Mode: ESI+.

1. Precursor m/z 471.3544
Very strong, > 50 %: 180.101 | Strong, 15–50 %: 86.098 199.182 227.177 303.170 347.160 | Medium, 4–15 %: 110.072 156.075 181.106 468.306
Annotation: Likely formula C24H46N4O5 ([M+H]+, ion C24H47N4O5+). This scan alone may not settle the call. Confidence 0.85. It comes off at 266 s.
Assigned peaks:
m/z 180.101 C10H14NO2+
m/z 110.072 C5H8N3+

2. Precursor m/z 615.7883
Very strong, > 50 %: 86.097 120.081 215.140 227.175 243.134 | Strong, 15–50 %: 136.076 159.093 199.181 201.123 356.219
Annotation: By mass alone: 136.076 C8H10NO+. It comes off at 248 s.

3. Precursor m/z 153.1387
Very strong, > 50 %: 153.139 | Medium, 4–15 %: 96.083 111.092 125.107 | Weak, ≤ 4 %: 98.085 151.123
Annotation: The ion is C9H17N2+. Class: Azepanes. Confidence 1.00. It comes off at 729 s.
Assigned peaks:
m/z 153.139 C9H17N2+ precursor
m/z 125.107 C7H13N2+ (loss of C2H4)
m/z 111.092 C6H11N2+ (loss of C3H6)

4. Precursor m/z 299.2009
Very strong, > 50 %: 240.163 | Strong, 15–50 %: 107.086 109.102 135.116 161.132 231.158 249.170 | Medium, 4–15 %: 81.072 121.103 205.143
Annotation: By mass alone: 161.132 C12H17+, 109.102 C8H13+. It comes off at 452 s.

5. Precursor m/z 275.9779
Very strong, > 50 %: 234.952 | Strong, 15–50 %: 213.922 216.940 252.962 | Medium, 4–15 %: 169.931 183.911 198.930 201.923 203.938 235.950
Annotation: Reads as inorganic or metal-containing ion. Confidence 0.80. It comes off at 751 s.

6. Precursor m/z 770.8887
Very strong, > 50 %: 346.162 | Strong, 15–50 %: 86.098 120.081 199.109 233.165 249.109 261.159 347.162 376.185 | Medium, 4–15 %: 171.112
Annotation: No annotation. It comes off at 254 s.

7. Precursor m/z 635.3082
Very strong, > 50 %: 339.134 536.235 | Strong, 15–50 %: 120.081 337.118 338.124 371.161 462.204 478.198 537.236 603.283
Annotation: Likely formula C34H42N4O8 ([M+H]+, ion C34H43N4O8+). Class: Tetrapyrroles and derivatives. This scan alone may not settle the call. Confidence 0.82. It comes off at 280 s.
Chance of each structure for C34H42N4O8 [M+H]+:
0.17 CCC1=C(C)C(Cc2[nH]c(C3c4[nH]c(CC5NC(=O)C(C)=C5CCO)c(C)c4C(=O)C3C(=O)OC)c(CCC(=O)O)c2C)NC1=O (in silico)
0.83 something else
Assigned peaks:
m/z 603.283 C33H39N4O7+ (loss of CH4O)
m/z 478.198 C26H28N3O6+
m/z 371.161 C20H23N2O5+
m/z 339.134 C19H19N2O4+
m/z 338.124 C16H20NO7+
m/z 337.118 C19H17N2O4+

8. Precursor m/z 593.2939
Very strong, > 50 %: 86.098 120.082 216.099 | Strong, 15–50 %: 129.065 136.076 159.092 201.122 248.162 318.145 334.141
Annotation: By mass alone: 159.092 C10H11N2+, 136.076 C8H10NO+. It comes off at 243 s.

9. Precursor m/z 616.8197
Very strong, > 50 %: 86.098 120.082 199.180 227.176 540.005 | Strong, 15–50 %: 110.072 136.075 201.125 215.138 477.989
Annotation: By mass alone: 136.075 C8H10NO+, 110.072 C5H8N3+. It comes off at 241 s.

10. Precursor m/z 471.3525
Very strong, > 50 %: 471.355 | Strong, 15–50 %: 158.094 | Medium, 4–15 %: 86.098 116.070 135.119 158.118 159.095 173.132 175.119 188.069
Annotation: By mass alone: 158.118 C8H16NO2+. Formula candidates: C24H47N4O5+, score 0.38. It comes off at 286 s.

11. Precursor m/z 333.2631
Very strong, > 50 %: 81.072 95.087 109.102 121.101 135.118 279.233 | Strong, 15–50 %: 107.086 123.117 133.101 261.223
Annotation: Likely formula C18H36O5 ([M+H]+, ion C18H37O5+). It comes off at 298 s.

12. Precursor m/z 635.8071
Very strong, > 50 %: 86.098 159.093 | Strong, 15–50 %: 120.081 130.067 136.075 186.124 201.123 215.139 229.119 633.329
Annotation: Unknown. It comes off at 253 s.

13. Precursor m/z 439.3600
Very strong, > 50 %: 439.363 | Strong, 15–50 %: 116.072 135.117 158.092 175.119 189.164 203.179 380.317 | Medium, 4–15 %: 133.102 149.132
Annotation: By mass alone: 135.117 C10H15+. It comes off at 406 s.

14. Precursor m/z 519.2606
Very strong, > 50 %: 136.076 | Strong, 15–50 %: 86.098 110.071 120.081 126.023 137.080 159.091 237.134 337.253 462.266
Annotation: By mass alone: 136.076 C8H10NO+, 110.071 C5H8N3+. It comes off at 264 s.

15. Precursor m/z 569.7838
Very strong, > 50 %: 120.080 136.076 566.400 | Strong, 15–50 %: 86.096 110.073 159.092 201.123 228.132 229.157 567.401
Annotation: By mass alone: 159.092 C10H11N2+, 136.076 C8H10NO+, 86.096 C5H12N+. It comes off at 261 s.

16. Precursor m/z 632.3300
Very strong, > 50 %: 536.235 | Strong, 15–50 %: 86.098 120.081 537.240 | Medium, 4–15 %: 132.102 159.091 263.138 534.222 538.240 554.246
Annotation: By mass alone: 132.102 C6H14NO2+. It comes off at 271 s.

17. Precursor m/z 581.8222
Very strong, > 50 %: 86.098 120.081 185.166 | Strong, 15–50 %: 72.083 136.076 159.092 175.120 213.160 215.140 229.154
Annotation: By mass alone: 159.092 C10H11N2+, 136.076 C8H10NO+. It comes off at 252 s.

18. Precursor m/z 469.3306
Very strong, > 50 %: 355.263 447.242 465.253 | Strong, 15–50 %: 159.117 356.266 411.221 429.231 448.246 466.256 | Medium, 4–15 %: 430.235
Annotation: Tentative composition C30H45O4+. The call may need more than this one scan. Some main peaks are unassigned, so the spectrum may be mixed. It comes off at 305 s.

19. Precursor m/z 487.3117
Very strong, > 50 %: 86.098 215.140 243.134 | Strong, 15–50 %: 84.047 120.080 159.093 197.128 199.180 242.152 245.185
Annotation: Likely formula C23H42N4O7 ([M+H]+, ion C23H43N4O7+). Confidence 0.93. It comes off at 238 s.
Assigned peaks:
m/z 243.134 C11H19N2O4+
m/z 215.140 C10H19N2O3+
m/z 199.180 C11H23N2O+

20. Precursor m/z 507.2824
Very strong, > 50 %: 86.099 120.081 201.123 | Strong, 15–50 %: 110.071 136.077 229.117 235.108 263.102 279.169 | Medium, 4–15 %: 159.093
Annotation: Likely formula C25H38N4O7 ([M+H]+, ion C25H39N4O7+). Confidence 0.76. It comes off at 251 s.
Assigned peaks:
m/z 235.108 C12H15N2O3+
m/z 201.123 C9H17N2O3+
m/z 159.093 C10H11N2+
m/z 110.071 C5H8N3+

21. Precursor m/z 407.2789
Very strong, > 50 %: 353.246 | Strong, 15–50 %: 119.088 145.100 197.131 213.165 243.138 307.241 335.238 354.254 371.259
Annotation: The ion is C24H39O5+. This scan alone may not settle the call. It comes off at 315 s.

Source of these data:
Sample origin: Mus musculus
MS platform: maXis
Study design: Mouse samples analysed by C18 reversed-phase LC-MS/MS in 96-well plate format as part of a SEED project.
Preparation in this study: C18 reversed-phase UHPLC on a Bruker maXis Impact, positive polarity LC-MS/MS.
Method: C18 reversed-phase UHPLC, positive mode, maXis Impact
Data set: SEED - select analysis files
MassIVE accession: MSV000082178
